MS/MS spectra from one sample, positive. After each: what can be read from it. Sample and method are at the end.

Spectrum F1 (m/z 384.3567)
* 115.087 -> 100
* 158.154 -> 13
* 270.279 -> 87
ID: Ranked ion formulas (unconfirmed): C22H46N3O2+ 0.82. If right, neutral C22H45N3O2, [M+H]+. If C22H46N3O2+: assigned ions: 270.279 C17H36NO+, 158.154 C9H20NO+, 115.087 C5H11N2O+. Retention time: 519 s.

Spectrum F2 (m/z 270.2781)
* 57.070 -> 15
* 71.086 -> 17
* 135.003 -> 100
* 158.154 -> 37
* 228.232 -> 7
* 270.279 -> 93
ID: Ion C17H36NO+, likely [M+H]+ of C17H35NO; structure open. Retention time: 517 s.

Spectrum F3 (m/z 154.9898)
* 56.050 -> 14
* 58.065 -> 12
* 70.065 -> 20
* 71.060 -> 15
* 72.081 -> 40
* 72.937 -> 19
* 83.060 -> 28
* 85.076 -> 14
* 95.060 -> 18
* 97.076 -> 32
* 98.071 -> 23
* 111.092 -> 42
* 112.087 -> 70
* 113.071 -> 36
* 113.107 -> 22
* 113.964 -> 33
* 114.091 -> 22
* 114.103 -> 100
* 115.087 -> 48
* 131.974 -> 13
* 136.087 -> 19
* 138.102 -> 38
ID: Probably not a sample metabolite as such: iron adduct ion, FeC4H7N2O+. A better scan would help confirm this. Retention time: 518 s.

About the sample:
Sample origin: Mandrillus sphinx
MS platform: Q Exactive
Study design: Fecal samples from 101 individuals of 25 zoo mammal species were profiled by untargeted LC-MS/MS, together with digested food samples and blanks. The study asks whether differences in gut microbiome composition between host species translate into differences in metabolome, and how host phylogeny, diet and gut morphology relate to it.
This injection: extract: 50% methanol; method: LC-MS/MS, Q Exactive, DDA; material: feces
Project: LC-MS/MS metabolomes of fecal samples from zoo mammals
